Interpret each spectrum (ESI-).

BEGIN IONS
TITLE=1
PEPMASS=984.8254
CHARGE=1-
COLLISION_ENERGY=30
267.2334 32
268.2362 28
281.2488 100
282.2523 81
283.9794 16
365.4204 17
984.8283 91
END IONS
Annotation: Best ion formula, uncertain: C58H113NO8P-. What was isolated is the M+2 isotope of that ion. RT 20.4 min.

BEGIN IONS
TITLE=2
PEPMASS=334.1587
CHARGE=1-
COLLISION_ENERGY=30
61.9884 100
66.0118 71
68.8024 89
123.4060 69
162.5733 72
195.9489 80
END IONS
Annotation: Best ion formula, uncertain: C15H25O8-. What was isolated is the M+1 isotope of that ion. RT 28.7 min.

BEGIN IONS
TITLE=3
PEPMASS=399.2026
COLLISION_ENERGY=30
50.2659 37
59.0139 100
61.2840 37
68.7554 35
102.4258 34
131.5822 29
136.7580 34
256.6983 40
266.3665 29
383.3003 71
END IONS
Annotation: Best ion formula, uncertain: C20H31O8-. Some main peaks are unassigned, so the spectrum may be mixed. The spectrum may be mixed. RT 20.4 min.

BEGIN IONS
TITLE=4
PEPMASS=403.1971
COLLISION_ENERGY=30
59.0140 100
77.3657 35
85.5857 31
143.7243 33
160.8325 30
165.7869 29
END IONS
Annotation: Best ion formula, uncertain: C19H31O9-. This ion alone may not settle the call. Some main peaks are unassigned, so the spectrum may be mixed. The spectrum may be mixed. RT 21.2 min.

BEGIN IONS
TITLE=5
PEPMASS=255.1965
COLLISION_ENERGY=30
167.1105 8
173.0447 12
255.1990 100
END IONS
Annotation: Best ion formula, uncertain: C15H27O3-. This ion alone may not settle the call. The spectrum may be mixed. RT 19.7 min.

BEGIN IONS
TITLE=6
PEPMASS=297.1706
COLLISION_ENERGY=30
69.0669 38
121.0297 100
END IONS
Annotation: Best ion formula, uncertain: C16H25O5-. This ion alone may not settle the call. The spectrum may be mixed. RT 20.4 min.
Peaks:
- 121.0297: C7H5O2- loss of C9H20O3

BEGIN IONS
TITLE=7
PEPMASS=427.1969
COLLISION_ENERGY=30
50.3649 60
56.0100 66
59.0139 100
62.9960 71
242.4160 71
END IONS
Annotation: Best ion formula, uncertain: C21H31O9-. This ion alone may not settle the call. Some main peaks are unassigned, so the spectrum may be mixed. The spectrum may be mixed. RT 27.6 min.

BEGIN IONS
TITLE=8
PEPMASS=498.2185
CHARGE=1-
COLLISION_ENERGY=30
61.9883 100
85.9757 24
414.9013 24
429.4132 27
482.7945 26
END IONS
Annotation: Tentative formulas, best first: C20H36NO13-, score 0.15. RT 27.7 min.

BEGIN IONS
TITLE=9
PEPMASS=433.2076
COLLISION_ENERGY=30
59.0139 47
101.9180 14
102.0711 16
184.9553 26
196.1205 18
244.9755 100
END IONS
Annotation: Best ion formula, uncertain: C20H33O10-. This ion alone may not settle the call. Some main peaks are unassigned, so the spectrum may be mixed. The spectrum may be mixed. RT 21.1 min.

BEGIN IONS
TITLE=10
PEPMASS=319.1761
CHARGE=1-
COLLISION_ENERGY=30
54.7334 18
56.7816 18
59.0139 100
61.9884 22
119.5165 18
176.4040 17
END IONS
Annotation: Best ion formula, uncertain: C15H27O7-. The spectrum may be mixed. RT 28.6 min.
Peaks:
- 59.0139: C2H3O2-

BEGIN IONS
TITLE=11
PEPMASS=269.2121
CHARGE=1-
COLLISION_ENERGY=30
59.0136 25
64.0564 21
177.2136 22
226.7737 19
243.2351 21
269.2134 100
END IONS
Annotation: Best ion formula, uncertain: C16H29O3-. The spectrum may be mixed. RT 25.6 min.

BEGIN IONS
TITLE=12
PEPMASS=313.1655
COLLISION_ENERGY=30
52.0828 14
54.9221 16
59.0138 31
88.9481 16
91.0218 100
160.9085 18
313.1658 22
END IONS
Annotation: The ion is C16H25O6-. This ion alone may not settle the call. Some main peaks are unassigned, so the spectrum may be mixed. The spectrum may be mixed. RT 21.0 min.

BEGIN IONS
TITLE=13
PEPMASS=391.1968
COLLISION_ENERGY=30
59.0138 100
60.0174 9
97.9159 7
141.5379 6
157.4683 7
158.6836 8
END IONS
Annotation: Best ion formula, uncertain: C18H31O9-. The spectrum may be mixed. RT 21.0 min.
Peaks:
- 59.0138: C2H3O2-

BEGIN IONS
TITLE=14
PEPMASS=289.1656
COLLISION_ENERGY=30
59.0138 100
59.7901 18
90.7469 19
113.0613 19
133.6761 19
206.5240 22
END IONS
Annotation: Likely formula C14H26O6 ([M-H]-, ion C14H25O6-). This scan alone may not settle the call. The spectrum may be mixed. RT 28.6 min.
Peaks:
- 59.0138: C2H3O2-
- 113.0613: C6H9O2- loss of C8H16O4

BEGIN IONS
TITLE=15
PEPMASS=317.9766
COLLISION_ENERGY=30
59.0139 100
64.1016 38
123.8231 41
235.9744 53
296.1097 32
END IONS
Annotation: Likely salt cluster ion: C6H11NO8PNaK-. This scan alone may not settle the call. The spectrum may be mixed. RT 21.7 min.

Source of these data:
Source: Caenorhabditis elegans
Instrument: Thermo Orbitrap ID-X Tribrid
Time: day 1 adult
Medium: NGM plates with OP50, 51 mM NaCl
Material: whole worms (day 1 adults)
Method: negative mode lipidomics, C18
Genotype: osm-8(dr170) mutant
This injection: sample source: C.Elegans tissue
Data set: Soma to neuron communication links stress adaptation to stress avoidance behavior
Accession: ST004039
